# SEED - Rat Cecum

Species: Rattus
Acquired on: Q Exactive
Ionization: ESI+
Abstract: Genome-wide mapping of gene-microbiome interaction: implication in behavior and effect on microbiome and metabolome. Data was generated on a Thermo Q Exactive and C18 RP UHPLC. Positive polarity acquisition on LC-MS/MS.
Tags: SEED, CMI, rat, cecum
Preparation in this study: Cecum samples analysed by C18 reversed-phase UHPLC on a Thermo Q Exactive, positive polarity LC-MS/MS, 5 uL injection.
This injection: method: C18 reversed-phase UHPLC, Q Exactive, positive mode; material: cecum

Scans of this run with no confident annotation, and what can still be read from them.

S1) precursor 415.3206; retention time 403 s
m=273.2204 h=1.000 (C19H29O+ loss of C8H14O2), m=255.2106 h=0.546 (C19H27+ loss of C8H16O3), m=415.3201 h=0.248 (C27H43O3+ precursor), m=161.1332 h=0.090 (C12H17+), m=147.1165 h=0.078 (C11H15+), m=256.2148 h=0.065, m=357.1660 h=0.056, m=206.8948 h=0.053, m=127.9303 h=0.049
Annotation?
C27H43O3+; most likely C27H42O3 as [M+H]+. No structure assigned. (p = 0.77).
Candidates for C27H42O3 [M+H]+, with the chance of each: CC1COC23OC4CC5C6CCC7CC(O)CCC7(C)C6CCC5(C)C4C2(C)C3C1 0.08; CC1C=CC2(OC1)OC1CC3C4CCC5CC(O)CCC5(C)C4CCC3(C)C1C2C (in silico) 0.07; none of these 0.85

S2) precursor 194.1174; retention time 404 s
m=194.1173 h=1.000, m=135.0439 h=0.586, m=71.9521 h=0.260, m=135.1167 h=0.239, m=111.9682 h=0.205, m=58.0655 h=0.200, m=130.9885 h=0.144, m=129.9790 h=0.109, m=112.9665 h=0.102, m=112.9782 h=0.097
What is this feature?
C11H16NO2+; most likely C11H16NO2 as [M]+. No structure assigned.

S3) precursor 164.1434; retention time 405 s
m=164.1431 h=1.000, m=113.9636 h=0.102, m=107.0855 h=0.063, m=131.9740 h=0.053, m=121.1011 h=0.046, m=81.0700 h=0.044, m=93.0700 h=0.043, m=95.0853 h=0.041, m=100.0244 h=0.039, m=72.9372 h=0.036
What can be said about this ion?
Reads as inorganic or metal-containing ion. This scan alone may not settle the call. (p = 0.78)

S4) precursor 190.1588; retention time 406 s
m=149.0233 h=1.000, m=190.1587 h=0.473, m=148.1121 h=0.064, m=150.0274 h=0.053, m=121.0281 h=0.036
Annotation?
Ion formula C13H20N+; adduct and structure open. This scan alone may not settle the call. Some main peaks are unassigned, so the spectrum may be mixed.

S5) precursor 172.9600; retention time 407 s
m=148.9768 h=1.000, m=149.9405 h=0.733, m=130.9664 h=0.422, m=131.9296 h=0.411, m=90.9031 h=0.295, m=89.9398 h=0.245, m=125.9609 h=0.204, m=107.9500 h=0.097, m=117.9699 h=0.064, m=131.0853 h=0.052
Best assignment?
Reads as inorganic or metal-containing ion. (p = 0.80)

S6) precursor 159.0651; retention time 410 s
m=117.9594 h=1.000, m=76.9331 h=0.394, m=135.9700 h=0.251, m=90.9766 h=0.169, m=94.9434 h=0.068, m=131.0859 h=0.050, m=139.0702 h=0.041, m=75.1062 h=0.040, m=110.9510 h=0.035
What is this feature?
Reads as inorganic or metal-containing ion. (p = 0.80)

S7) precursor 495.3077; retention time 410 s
m=155.0101 h=1.000 (C3H8O5P+), m=455.3140 h=0.554, m=98.9841 h=0.469 (H4O4P+), m=173.0211 h=0.164 (C3H10O6P+), m=109.1013 h=0.112 (C8H13+), m=277.8381 h=0.073, m=325.8854 h=0.072, m=81.0697 h=0.062 (C6H9+), m=96.9080 h=0.059, m=75.9346 h=0.056
Best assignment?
A weak lead: LPG O-18:2, C24H47O8P, [M+H]+. (p = 0.52)

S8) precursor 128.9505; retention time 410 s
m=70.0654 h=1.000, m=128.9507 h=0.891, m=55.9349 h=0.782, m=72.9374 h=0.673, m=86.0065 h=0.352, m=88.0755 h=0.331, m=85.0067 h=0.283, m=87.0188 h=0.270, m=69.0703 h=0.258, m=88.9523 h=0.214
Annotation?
Reads as iron adduct ion (FeC2H3NO2+). (p = 0.97)

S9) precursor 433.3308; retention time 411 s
m=273.2208 h=1.000 (C19H29O+ loss of C8H16O3), m=255.2101 h=0.941 (C19H27+ loss of C8H18O4), m=415.3169 h=0.333, m=433.3301 h=0.159 (C27H45O4+ precursor), m=161.1330 h=0.087 (C12H17+), m=113.0599 h=0.061 (C6H9O2+), m=274.2242 h=0.056, m=159.1164 h=0.046 (C12H15+), m=147.1168 h=0.046 (C11H15+), m=415.2657 h=0.044
Best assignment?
[M+H]+ of C27H44O4; a weak lead is Barbourgenin, CC1C2C(CC3C4CCC5CC(O)CCC5(C)C4CCC32C)OC12CCC(CO)CO2 or something close to it. (p = 0.51).
Candidates for C27H44O4 [M+H]+, with the chance of each: Barbourgenin, CC1C2C(CC3C4CCC5CC(O)CCC5(C)C4CCC32C)OC12CCC(CO)CO2 0.05; CC1C2C(CC3C4CCC5CC(O)CCC5(C)C4CCC32C)OC12CCC(C)(O)CO2 0.05; CC1COC2(OC3CC4C5CCC6CC(O)CCC6(C)C5CCC4(C)C3C2C)C(O)C1 0.04; CC1COC(C2(O)OC3CC4C5CCC6CC(O)CCC6(C)C5CCC4(C)C3C2C)C1 0.03; none of these 0.83

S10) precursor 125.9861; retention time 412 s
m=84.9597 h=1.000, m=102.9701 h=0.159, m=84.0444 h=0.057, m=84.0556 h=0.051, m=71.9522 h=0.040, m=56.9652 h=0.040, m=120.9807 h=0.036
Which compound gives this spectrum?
Reads as calcium adduct ion (CaC3H4NO2+). (p = 0.65)

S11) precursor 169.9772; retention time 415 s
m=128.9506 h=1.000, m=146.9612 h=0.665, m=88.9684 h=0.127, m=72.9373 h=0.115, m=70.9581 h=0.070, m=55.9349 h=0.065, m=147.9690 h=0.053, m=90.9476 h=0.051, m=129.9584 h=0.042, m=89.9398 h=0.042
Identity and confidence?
Reads as inorganic or metal-containing ion. (p = 0.80)

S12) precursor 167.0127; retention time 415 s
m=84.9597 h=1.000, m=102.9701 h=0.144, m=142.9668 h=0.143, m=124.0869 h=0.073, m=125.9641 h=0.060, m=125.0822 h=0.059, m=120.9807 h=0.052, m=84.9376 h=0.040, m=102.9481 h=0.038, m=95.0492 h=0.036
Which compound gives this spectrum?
Reads as inorganic or metal-containing ion. (p = 0.80)

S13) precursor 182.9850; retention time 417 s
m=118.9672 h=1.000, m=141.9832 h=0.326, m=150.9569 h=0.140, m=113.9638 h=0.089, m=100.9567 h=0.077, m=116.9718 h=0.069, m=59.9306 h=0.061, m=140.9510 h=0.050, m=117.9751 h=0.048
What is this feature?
Reads as inorganic or metal-containing ion. (p = 0.80)

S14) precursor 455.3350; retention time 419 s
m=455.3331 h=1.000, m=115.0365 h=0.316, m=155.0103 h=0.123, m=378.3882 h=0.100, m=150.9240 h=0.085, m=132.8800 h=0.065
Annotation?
Ion formula C24H48NaO6+; adduct and structure open. This scan alone may not settle the call.

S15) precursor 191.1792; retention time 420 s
m=191.1785 h=1.000 (C14H23+ precursor), m=148.1119 h=0.966, m=121.1012 h=0.711 (C9H13+ loss of C5H10), m=135.1169 h=0.530 (C10H15+ loss of C4H8), m=95.0853 h=0.508 (C7H11+ loss of C7H12), m=109.1009 h=0.471 (C8H13+ loss of C6H10), m=107.0854 h=0.374 (C8H11+ loss of C6H12), m=149.1323 h=0.231 (C11H17+ loss of C3H6), m=174.1272 h=0.134, m=93.0701 h=0.114 (C7H9+ loss of C7H14)
Best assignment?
Ion formula C14H23+; adduct and structure open. (p = 1.00)

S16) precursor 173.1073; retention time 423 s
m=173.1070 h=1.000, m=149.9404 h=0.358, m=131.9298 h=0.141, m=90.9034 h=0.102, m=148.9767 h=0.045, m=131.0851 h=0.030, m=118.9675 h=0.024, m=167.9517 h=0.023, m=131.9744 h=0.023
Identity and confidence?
Reads as inorganic or metal-containing ion. This scan alone may not settle the call. (p = 0.78)

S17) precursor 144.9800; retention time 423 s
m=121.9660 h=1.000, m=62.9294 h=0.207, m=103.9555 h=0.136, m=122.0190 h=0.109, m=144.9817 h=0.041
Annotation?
Reads as inorganic or metal-containing ion. This scan alone may not settle the call. (p = 0.78)

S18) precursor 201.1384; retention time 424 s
m=201.1385 h=1.000 (C13H17N2+ precursor), m=145.1011 h=0.032 (C11H13+ loss of C2H4N2), m=64.9774 h=0.031, m=159.1164 h=0.027 (C12H15+ loss of CH2N2), m=117.9593 h=0.024
What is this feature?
Best ion formula, uncertain: C13H17N2+. (p = 0.61)

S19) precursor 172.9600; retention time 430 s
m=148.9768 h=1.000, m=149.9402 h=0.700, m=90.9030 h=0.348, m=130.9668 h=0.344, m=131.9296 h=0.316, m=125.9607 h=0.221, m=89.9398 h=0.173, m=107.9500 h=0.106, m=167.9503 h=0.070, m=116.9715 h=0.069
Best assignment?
Reads as inorganic or metal-containing ion. (p = 0.80)

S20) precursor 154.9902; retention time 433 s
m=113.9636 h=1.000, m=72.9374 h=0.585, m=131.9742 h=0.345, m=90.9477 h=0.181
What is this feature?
Reads as inorganic or metal-containing ion. (p = 0.80)

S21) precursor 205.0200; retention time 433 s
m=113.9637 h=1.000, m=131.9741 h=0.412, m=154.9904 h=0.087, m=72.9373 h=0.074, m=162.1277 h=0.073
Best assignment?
Reads as inorganic or metal-containing ion. (p = 0.80)

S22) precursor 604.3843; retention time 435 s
m=177.1272 h=1.000 (C12H17O+ (*Cc1cc(C)c(O)c(C(C)(C)C)c1)), m=207.1016 h=0.569 (C12H15O3+), m=87.0439 h=0.500 (C4H7O2+), m=263.1632 h=0.426 (C16H23O3+ (*CCOC(=O)CCc1cc(C)c(O)c(C(C)(C)C)c1)), m=121.0647 h=0.134 (C8H9O+), m=178.1296 h=0.073, m=144.0893 h=0.065, m=442.0683 h=0.065, m=540.8247 h=0.064, m=288.2603 h=0.064
What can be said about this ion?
Likely Cc1cc(CCC(=O)OCCOCCOCCOC(=O)CCc2cc(C)c(O)c(C(C)(C)C)c2)cc(C(C)(C)C)c1O (C34H50O8, [M+NH4]+). (p = 0.83).
Candidates for C34H50O8 [M+NH4]+, with the chance of each: Cc1cc(CCC(=O)OCCOCCOCCOC(=O)CCc2cc(C)c(O)c(C(C)(C)C)c2)cc(C(C)(C)C)c1O 0.83; none of these 0.17

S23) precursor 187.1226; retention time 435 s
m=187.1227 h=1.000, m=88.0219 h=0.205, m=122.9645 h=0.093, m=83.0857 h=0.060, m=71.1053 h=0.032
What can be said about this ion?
Best ion formula, uncertain: C12H15N2+. This scan alone may not settle the call.

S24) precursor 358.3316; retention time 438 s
m=340.3221 h=1.000 (C21H42NO2+ loss of H2O), m=60.0447 h=0.649 (C2H6NO+), m=280.2997 h=0.330 (C19H38N+ loss of C2H6O3), m=81.0703 h=0.304 (C6H9+), m=340.3602 h=0.252, m=298.3109 h=0.235 (C19H40NO+ loss of C2H4O2), m=88.0759 h=0.223 (C4H10NO+), m=158.1035 h=0.212
Annotation?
A weak lead: Cer 21:0;O2, C21H43NO3, [M+H]+. (p = 0.59)

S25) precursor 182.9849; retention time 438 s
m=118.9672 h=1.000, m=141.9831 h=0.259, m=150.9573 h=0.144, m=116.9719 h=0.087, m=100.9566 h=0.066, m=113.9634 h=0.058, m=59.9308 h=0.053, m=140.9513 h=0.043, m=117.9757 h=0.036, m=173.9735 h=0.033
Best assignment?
Reads as inorganic or metal-containing ion. (p = 0.80)

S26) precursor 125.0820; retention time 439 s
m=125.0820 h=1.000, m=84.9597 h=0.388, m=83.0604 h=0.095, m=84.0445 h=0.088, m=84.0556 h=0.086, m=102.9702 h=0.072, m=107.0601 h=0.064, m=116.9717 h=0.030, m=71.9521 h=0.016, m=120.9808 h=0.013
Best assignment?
C5H9N4+; most likely C5H8N4 as [M+H]+. No structure assigned.

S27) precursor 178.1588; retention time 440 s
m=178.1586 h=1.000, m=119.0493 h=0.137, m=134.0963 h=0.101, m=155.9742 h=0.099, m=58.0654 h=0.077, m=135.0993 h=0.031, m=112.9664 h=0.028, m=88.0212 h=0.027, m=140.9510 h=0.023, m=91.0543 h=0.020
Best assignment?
Best ion formula, uncertain: C12H20N+.

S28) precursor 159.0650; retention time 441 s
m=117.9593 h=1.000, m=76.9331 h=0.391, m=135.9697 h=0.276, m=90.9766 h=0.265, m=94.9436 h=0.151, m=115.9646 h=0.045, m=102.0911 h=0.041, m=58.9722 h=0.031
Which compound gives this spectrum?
Reads as inorganic or metal-containing ion. (p = 0.80)

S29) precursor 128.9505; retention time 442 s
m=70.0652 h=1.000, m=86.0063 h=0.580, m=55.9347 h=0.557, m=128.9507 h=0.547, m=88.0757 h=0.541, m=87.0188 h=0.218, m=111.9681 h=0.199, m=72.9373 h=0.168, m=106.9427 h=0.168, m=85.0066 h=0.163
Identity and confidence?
Reads as iron adduct ion (FeC2H3NO2+). This scan alone may not settle the call. (p = 0.95)

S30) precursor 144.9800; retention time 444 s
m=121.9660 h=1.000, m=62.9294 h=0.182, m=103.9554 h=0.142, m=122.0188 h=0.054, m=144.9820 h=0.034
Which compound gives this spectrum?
Reads as inorganic or metal-containing ion. (p = 0.80)

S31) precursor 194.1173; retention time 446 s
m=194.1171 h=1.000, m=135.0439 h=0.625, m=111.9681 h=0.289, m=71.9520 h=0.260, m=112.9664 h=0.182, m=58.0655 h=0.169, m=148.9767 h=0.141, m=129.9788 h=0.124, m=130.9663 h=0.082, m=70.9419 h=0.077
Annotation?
C11H16NO2+; most likely C11H16NO2 as [M]+. No structure assigned.

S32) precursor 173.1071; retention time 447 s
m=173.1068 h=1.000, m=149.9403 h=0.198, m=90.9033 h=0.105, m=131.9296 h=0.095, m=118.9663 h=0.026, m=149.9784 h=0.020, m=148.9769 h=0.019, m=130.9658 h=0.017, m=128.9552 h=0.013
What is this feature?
Reads as inorganic or metal-containing ion. (p = 0.80)

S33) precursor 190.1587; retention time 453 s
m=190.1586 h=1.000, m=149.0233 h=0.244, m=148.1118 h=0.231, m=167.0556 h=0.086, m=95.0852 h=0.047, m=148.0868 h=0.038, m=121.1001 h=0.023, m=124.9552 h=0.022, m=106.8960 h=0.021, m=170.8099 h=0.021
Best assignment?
Ion formula C13H20N+; adduct and structure open. This scan alone may not settle the call.

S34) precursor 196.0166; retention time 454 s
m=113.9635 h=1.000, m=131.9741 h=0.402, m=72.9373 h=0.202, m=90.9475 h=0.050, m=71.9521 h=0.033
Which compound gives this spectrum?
Reads as inorganic or metal-containing ion. (p = 0.80)
